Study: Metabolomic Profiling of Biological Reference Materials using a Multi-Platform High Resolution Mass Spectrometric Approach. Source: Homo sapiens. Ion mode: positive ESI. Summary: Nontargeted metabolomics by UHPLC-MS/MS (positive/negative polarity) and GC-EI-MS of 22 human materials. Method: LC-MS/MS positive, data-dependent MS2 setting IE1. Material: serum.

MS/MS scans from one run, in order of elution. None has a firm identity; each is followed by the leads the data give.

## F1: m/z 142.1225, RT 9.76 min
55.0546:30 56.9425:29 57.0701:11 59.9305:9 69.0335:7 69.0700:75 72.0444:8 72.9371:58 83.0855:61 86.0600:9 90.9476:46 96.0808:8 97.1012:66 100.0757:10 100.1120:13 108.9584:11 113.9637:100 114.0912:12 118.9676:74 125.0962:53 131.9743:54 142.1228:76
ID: Ion formula probably C8H16NO+.

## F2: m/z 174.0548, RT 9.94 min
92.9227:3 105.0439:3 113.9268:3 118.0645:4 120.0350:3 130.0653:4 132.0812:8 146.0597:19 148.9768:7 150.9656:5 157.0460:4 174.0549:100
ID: Likely formula C10H7NO2 ([M+H]+, ion C10H8NO2+).

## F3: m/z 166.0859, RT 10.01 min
54.9985:2 102.0043:2 102.0219:3 115.9640:12 120.0322:2 120.0807:100[C8H10N+ phenylalanine immonium] 133.9743:3 142.9673:17 142.9776:3 148.0392:6 149.0601:3 166.0867:10[C9H12NO2+ precursor]
ID: [M+H]+ of C9H11NO2, probably Phenylalanine, NC(Cc1ccccc1)C(=O)O. This scan alone may not settle the call. Estimated probability 0.83.
Structure candidates for C9H11NO2 [M+H]+, most likely first: Phenylalanine, NC(Cc1ccccc1)C(=O)O 0.83; none of these 0.17

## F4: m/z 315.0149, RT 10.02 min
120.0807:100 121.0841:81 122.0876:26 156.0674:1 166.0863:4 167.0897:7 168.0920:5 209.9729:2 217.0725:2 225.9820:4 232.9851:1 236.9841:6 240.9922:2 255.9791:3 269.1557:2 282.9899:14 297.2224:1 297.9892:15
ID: Losses from the precursor: NH3 to 297.9892, CH4O to 282.9899.

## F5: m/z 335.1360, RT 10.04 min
65.9840:1 74.0964:29[C4H12N+] 76.8967:2 85.9525:2 142.0627:6[C8H9NNa+] 184.0735:3[C10H11NNaO+] 188.0682:44[C9H11NNaO2+] 210.1705:2 215.9790:2 221.2227:2 227.9790:2 241.2441:2 335.1358:100[C18H20N2NaO3+ precursor]
ID: Likely formula C18H20N2O3 ([M+Na]+, ion C18H20N2NaO3+). Estimated probability 0.86.
Structure candidates for C18H20N2O3 [M+Na]+, most likely first: Phe-Phe, NC(Cc1ccccc1)C(=O)NC(Cc1ccccc1)C(=O)O 0.33; 3-phenyl-2-(2-phenylethylcarbamoylamino)propanoic acid, O=C(NCCc1ccccc1)NC(Cc1ccccc1)C(=O)O 0.04; none of these 0.63

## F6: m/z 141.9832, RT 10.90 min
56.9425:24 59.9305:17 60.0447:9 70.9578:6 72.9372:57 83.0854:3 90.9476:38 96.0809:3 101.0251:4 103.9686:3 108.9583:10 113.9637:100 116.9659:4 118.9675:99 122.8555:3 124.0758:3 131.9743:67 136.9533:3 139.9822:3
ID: Likely inorganic or metal-containing ion. Estimated probability 0.80.

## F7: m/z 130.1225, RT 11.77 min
56.0497:19[C3H6N+ loss of C4H10O] 57.0340:6[C3H5O+ loss of C4H11N] 57.0702:10[C4H9+ loss of C3H7NO] 63.0638:5 67.0543:18[C5H7+ loss of C2H9NO] 69.0698:32[C5H9+ loss of C2H7NO] 70.0651:13[C4H8N+ loss of C3H8O] 71.0492:20[C4H7O+ loss of C3H9N] 73.1062:6 74.0963:7[C4H12N+ loss of C3H4O] 84.0444:100 84.0808:78[C5H10N+ loss of C2H6O] 86.0058:16 87.0042:22 95.0855:79[C7H11+ loss of H2O + NH3] 97.0076:40 112.1121:9[C7H14N+ loss of H2O] 113.0958:9[C7H13O+ loss of NH3] 120.0232:8 125.1595:7 126.0223:7 130.1226:90[C7H16NO+ precursor]
ID: The ion is C7H16NO+. Estimated probability 0.99.

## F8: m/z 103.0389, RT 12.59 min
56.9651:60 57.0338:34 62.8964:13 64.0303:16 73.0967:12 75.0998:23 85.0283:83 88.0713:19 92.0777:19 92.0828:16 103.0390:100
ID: Likely formula C4H6O3 ([M+H]+, ion C4H7O3+).

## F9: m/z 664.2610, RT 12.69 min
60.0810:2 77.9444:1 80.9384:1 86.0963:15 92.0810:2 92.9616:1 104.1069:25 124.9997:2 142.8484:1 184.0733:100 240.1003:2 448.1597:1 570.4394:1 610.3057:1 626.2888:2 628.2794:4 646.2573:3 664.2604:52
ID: Small ions: 104.1069 C5H14NO+, 86.0963 C5H12N+. Possible markers: 104.1069 (choline).

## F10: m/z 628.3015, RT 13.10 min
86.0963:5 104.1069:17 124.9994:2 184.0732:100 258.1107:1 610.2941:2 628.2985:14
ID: Small ions: 104.1069 C5H14NO+. Possible markers: 104.1069 (choline). Candidate ion formulas, none certain: C34H47NO8P+, score 0.49.

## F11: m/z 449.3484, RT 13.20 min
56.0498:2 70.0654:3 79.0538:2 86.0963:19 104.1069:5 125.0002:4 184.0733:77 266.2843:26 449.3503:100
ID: Small ions: 104.1069 C5H14NO+, 86.0963 C5H12N+.

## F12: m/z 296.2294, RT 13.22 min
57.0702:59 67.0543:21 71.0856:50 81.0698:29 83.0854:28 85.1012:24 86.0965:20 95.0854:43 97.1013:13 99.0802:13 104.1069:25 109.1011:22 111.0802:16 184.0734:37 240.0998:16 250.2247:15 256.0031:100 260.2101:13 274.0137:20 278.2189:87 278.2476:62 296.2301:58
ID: Losses from the precursor: H2O to 278.2189, CH2O2 to 250.2247. Small ions: 104.1069 C5H14NO+, 99.0802 C6H11O+, 97.1013 C7H13+, 95.0854 C7H11+, 86.0965 C5H12N+, 85.1012 C6H13+, 83.0854 C6H11+, 81.0698 C6H9+, 71.0856 C5H11+, 67.0543 C5H7+, 57.0702 C4H9+. Possible markers: 104.1069 (choline).

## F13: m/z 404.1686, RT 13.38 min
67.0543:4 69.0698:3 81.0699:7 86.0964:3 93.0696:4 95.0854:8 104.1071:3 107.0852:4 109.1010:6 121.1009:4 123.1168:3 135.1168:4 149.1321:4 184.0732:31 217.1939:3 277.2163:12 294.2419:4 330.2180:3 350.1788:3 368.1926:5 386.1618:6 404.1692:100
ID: Losses from the precursor: HCl to 368.1926. Small ions: 149.1321 C11H17+, 135.1168 C10H15+, 123.1168 C9H15+, 121.1009 C9H13+, 109.1010 C8H13+, 107.0852 C8H11+, 104.1071 C5H14NO+, 95.0854 C7H11+, 93.0696 C7H9+, 86.0964 C5H12N+, 81.0699 C6H9+, 69.0698 C5H9+, 67.0543 C5H7+.

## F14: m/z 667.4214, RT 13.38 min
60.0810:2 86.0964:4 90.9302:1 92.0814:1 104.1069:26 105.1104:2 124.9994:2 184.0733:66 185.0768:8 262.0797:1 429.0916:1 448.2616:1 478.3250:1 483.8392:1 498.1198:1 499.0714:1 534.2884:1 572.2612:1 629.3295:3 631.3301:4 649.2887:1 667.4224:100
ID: Small ions: 104.1069 C5H14NO+, 86.0964 C5H12N+. Possible markers: 104.1069 (choline).

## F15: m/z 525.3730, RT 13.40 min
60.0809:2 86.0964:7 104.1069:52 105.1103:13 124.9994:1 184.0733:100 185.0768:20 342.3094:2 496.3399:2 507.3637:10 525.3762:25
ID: The ion is C26H55NO7P+. Class: Glycerophospholipids. The selected precursor is its M+1 isotope peak. Estimated probability 0.97.
